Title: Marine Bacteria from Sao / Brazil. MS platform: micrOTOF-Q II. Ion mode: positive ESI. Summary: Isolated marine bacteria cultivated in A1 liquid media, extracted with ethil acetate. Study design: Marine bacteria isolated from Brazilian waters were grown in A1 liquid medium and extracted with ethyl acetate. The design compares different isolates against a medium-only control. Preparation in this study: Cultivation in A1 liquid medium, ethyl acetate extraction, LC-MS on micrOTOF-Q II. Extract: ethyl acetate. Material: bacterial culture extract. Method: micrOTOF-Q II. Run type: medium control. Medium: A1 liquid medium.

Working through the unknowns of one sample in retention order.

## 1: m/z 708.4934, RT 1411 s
121.062 21
277.211 32
317.207 13 C20H29O3+
321.244 25
322.238 9
353.221 10
411.201 21
523.461 16
579.337 25 C28H51O12+
580.336 10
691.460 302 C36H67O12+ loss of NH3
692.464 115
693.462 38
706.448 21
708.486 999 precursor
Assignment: Tentative composition C36H70NO12+.
Chance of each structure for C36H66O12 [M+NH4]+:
Octoxynol-11, CC(C)(C)CC(C)(C)c1ccc(OCCOCCOCCOCCOCCOCCOCCOCCOCCOCCOCCO)cc1: 0.31
CCCCCCCCc1ccc(OCCOCCOCCOCCOCCOCCOCCOCCOCCOCCOCCO)cc1: 0.25
something else: 0.44

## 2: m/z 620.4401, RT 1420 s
121.064 35 C8H9O+
133.084 29
277.214 106 C18H29O2+
303.227 24
309.188 24
317.201 29
321.242 107 C20H33O3+
491.282 169 C24H43O10+
492.288 34
603.408 755 C32H59O10+ loss of NH3
604.409 271
605.414 56
620.434 999 precursor
Assignment: Tentatively Igepal CA, CC(C)(C)CC(C)(C)c1ccc(OCCOCCOCCOCCOCCOCCOCCOCCOCCO)cc1 (C32H58O10, [M+NH4]+).
Chance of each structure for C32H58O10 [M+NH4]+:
Igepal CA, CC(C)(C)CC(C)(C)c1ccc(OCCOCCOCCOCCOCCOCCOCCOCCOCCO)cc1: 0.52
something else: 0.48

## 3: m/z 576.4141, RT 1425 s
121.064 88 C8H9O+
133.083 70
277.214 199 C18H29O2+
278.223 37
321.242 131
322.252 41
359.198 35
403.238 36
447.257 401 C22H39O9+
448.261 94
515.359 35
559.381 999 C30H55O9+ loss of NH3
560.387 276
561.386 58
576.410 697 precursor
Assignment: Tentatively Anapoe-X-114, CC(C)(C)CC(C)(C)c1ccc(OCCOCCOCCOCCOCCOCCOCCOCCO)cc1 (C30H54O9, [M+NH4]+).
Chance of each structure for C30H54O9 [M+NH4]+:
Anapoe-X-114, CC(C)(C)CC(C)(C)c1ccc(OCCOCCOCCOCCOCCOCCOCCOCCO)cc1: 0.63
something else: 0.37

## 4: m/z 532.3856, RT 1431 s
121.066 90 C8H9O+
133.085 62
277.216 272 C18H29O2+
278.217 60
315.179 83 C16H27O6+
321.240 131
359.204 78 C18H31O7+
403.233 714 C20H35O8+
404.235 183
515.355 999 C28H51O8+ loss of NH3
516.359 331
517.363 65
532.380 363 precursor
Assignment: Tentatively CC(C)(C)CC(C)(C)c1ccc(OCCOCCOCCOCCOCCOCCOCCO)cc1 (C28H50O8, [M+NH4]+). Likely class: Benzene and substituted derivatives.
Chance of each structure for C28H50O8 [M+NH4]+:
CC(C)(C)CC(C)(C)c1ccc(OCCOCCOCCOCCOCCOCCOCCO)cc1: 0.64
CCCCCC(C)(C)c1ccc(OCCOCCOCCOCCOCCOCCOCCO)cc1: 0.03
something else: 0.33

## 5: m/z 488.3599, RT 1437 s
121.063 96 C8H9O+
133.086 50
271.155 45 C14H23O5+
277.215 277
278.222 56
315.180 52 C16H27O6+
321.239 93
359.207 999 C18H31O7+
360.210 213
361.209 44
471.330 657 C26H47O7+ loss of NH3
472.333 140
488.353 74 precursor
Assignment: [M+NH4]+ of C26H46O7, probably CC(C)(C)CC(C)(C)c1ccc(OCCOCCOCCOCCOCCOCCO)cc1. Likely class: Benzene and substituted derivatives.
Chance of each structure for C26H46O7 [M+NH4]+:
CC(C)(C)CC(C)(C)c1ccc(OCCOCCOCCOCCOCCOCCO)cc1: 0.74
something else: 0.26

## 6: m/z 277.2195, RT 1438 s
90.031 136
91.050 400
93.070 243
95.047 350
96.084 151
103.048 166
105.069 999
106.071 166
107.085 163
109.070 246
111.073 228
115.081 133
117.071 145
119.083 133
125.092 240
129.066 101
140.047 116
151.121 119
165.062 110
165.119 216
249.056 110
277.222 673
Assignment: Low-mass fragments fit 103.048 C3H7N2O2+.

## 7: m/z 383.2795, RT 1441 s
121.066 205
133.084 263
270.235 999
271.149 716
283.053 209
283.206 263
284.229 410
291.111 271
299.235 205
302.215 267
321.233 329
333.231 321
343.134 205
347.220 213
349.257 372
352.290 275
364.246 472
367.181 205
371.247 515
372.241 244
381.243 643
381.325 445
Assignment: Tentative composition C22H39O5+. This ion alone may not settle the call.

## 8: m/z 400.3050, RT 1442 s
121.062 104
133.084 45
271.153 999 C14H23O5+
272.158 147
277.213 36
383.277 84 C22H39O5+ loss of NH3
398.374 82
Assignment: Tentatively Triton X-45(n=4), CC(C)(C)CC(C)(C)c1ccc(OCCOCCOCCOCCO)cc1 (C22H38O5, [M+NH4]+).
Chance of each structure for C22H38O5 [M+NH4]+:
Triton X-45(n=4), CC(C)(C)CC(C)(C)c1ccc(OCCOCCOCCOCCO)cc1: 0.51
CCCCCC(C)(C)c1ccc(OCCOCCOCCOCCO)cc1: 0.03
something else: 0.46

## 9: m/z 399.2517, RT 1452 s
98.980 382
101.092 43
105.068 52
124.993 34
131.084 36
271.150 81
299.161 999 C12H28O6P+
300.157 137
301.161 55
340.297 48
380.238 33
381.308 31
383.247 37
384.219 34
397.147 34
397.365 147
399.252 234 precursor
Assignment: Likely Tri(butoxyethyl)phosphate, CCCCOCCOP(=O)(OCCOCCCC)OCCOCCCC or a close isomer (C18H39O7P, [M+H]+).
Chance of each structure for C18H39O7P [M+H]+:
Tri(butoxyethyl)phosphate, CCCCOCCOP(=O)(OCCOCCCC)OCCOCCCC: 0.40
something else: 0.60

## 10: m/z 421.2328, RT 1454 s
105.067 13
275.190 11
277.185 11
279.088 17
280.206 14
289.155 9 C12H27NaO4P+
298.134 10
321.140 194 C12H27NaO6P+
322.155 24
331.178 10
336.273 14
339.231 9 C16H36O5P+ loss of C2H3NaO2
346.191 15
367.233 11
371.208 14
374.214 9
385.220 12
390.215 9
392.329 10
405.297 9
419.264 96
421.232 999 precursor
Assignment: Tentatively Tri(butoxyethyl)phosphate, CCCCOCCOP(=O)(OCCOCCCC)OCCOCCCC (C18H39O7P, [M+Na]+).
Chance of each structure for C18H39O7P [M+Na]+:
Tri(butoxyethyl)phosphate, CCCCOCCOP(=O)(OCCOCCCC)OCCOCCCC: 0.58
something else: 0.42

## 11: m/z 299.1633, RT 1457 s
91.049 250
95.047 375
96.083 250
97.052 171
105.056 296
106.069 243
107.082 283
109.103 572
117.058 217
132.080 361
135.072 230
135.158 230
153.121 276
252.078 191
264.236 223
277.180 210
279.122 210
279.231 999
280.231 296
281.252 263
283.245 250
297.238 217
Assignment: Tentative composition C12H28O6P+. May be an in-source fragment. Much of the strong signal is not assigned to this ion.

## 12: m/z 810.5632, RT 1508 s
150.133 18
265.165 23 C12H25O6+
273.210 19
291.228 42 C19H31O2+
292.236 47
309.192 31
317.240 28
335.250 42
344.145 16
351.182 22
353.220 20
361.162 18 C20H25O6+
371.096 16 C16H19O10+
406.301 15
478.186 15
517.263 32
776.549 19
793.526 165 C41H77O14+ loss of NH3
793.743 18
794.533 296
795.539 108
810.555 999 precursor
Assignment: Likely formula C41H76O14 ([M+NH4]+, ion C41H80NO14+). This scan alone may not settle the call.
Chance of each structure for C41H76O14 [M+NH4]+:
CCCCCCCCCc1ccc(OCCOCCOCCOCCOCCOCCOCCOCCOCCOCCOCCOCCOCCO)cc1: 0.42
CCC(C)CCC(CC)c1ccc(OCCOCCOCCOCCOCCOCCOCCOCCOCCOCCOCCOCCOCCO)cc1: 0.03
something else: 0.55

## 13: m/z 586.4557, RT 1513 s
118.067 49
133.087 65
287.260 140
291.230 60 C19H31O2+
293.211 49 C18H29O3+
301.142 59
308.160 43
309.205 74 C18H29O4+
327.192 64
349.272 47
411.287 98
412.278 44
415.252 178 C18H39O10+
416.261 44
417.266 47
437.336 64
530.282 43
569.424 999 C29H61O10+ loss of NH3
570.422 248 C28H60NO10+ loss of CH4
571.427 63
573.394 190
584.381 59
Assignment: Tentative composition C29H64NO10+.

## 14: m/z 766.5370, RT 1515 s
121.063 23 C8H9O+
133.088 17
147.077 7
149.094 6
273.215 7
291.228 41 C19H31O2+
292.231 10
309.182 8 C21H25O2+
317.247 6
335.257 16 C21H35O3+
353.216 10 C16H33O8+
469.278 9
623.366 13 C30H55O13+
749.500 189 C39H73O13+ loss of NH3
750.506 102
751.508 29
766.529 999 precursor
Assignment: Likely formula C39H72O13 ([M+NH4]+, ion C39H76NO13+).
Chance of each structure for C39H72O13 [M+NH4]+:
CCCCCCCCCc1ccc(OCCOCCOCCOCCOCCOCCOCCOCCOCCOCCOCCOCCO)cc1: 0.48
CCCCC(CCCC)c1ccc(OCCOCCOCCOCCOCCOCCOCCOCCOCCOCCOCCOCCO)cc1: 0.06
CCCCCCC(C)(C)c1ccc(OCCOCCOCCOCCOCCOCCOCCOCCOCCOCCOCCOCCO)cc1: 0.04
something else: 0.42

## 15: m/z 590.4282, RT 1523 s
105.069 54 C8H9+
121.061 74
132.076 46
133.082 55
279.230 76 C18H31O2+
291.234 231
292.233 68
297.243 52 C18H33O3+
309.192 54
317.244 64 C21H33O2+
319.225 128 C20H31O3+
335.257 142
359.202 68 C18H31O7+
433.236 50
447.257 427 C22H39O9+
448.273 84
529.367 51 C29H53O8+ loss of C2H7NO
573.400 999 C31H57O9+ loss of NH3
574.397 330 C30H56NO9+ loss of CH4
575.403 59
588.397 64
590.420 727 precursor
Assignment: Tentative composition C31H60NO9+.

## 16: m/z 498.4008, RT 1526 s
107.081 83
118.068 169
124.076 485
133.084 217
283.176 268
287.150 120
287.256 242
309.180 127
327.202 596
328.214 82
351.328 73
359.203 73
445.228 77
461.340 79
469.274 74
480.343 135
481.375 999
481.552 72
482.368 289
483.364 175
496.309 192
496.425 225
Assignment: Unknown.

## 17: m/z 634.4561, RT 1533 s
121.064 51 C8H9O+
133.086 53 C6H13O3+
291.230 154 C19H31O2+
292.236 33
317.243 31
335.258 91 C21H35O3+
336.258 29
491.284 156 C24H43O10+
492.288 37
573.395 28
617.424 817 C33H61O10+ loss of NH3
618.428 327
619.428 66
634.452 999 precursor
Assignment: Tentatively Nonoxynol-9, CCCCCCCCCc1ccc(OCCOCCOCCOCCOCCOCCOCCOCCOCCO)cc1 (C33H60O10, [M+NH4]+).
Chance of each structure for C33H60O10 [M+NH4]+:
Nonoxynol-9, CCCCCCCCCc1ccc(OCCOCCOCCOCCOCCOCCOCCOCCOCCO)cc1: 0.53
CCC(C)CCC(CC)c1ccc(OCCOCCOCCOCCOCCOCCOCCOCCOCCO)cc1: 0.08
CCC(C)CC(C)(CC)c1ccc(OCCOCCOCCOCCOCCOCCOCCOCCOCCO)cc1: 0.07
CCCCCCC(C)(C)c1ccc(OCCOCCOCCOCCOCCOCCOCCOCCOCCO)cc1: 0.03
something else: 0.29

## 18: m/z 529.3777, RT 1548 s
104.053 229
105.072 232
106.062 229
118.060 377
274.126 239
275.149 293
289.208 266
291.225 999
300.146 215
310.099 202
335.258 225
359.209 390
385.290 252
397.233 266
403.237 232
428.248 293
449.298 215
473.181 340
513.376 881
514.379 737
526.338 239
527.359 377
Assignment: Tentative composition C29H53O8+. This ion alone may not settle the call.

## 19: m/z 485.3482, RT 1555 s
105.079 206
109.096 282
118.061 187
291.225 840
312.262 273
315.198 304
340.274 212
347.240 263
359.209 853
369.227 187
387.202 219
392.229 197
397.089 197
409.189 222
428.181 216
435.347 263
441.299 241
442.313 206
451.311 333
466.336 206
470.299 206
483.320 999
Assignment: Composition C27H49O7+; not identified further. This ion alone may not settle the call. Much of the strong signal is not assigned to this ion.

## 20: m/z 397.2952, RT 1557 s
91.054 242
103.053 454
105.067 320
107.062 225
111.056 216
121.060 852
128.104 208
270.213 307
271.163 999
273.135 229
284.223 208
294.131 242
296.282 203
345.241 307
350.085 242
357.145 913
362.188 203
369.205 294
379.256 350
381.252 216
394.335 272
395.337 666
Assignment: Tentative composition C23H41O5+. This ion alone may not settle the call.

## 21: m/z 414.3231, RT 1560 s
103.053 47 C8H7+
121.063 179 C8H9O+
133.085 70
271.154 999 C14H23O5+
272.157 160
291.231 109
397.295 88 C23H41O5+ loss of NH3
412.389 36
Assignment: Tentatively CCCCCCC(C)(C)c1ccc(OCCOCCOCCOCCO)cc1 or a related isomer (C23H40O5, [M+NH4]+).
Chance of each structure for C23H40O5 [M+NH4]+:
CCCCCCC(C)(C)c1ccc(OCCOCCOCCOCCO)cc1: 0.41
something else: 0.59

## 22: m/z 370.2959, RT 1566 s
91.048 188
93.066 77
95.051 41
103.052 217
115.055 32
119.082 49
121.063 999 C8H9O+
122.073 49
127.148 38
133.084 295
139.073 57
165.090 149 C10H13O2+
227.127 141 C12H19O4+
291.230 86 C19H31O2+ loss of C2H9NO2
331.217 35
353.278 52
368.190 37
368.327 33
368.420 81
Assignment: Likely formula C21H36O4 ([M+NH4]+, ion C21H40NO4+).
Chance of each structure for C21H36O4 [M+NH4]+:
CCCCCCC(C)(C)c1ccc(OCCOCCOCCO)cc1: 0.16
something else: 0.84
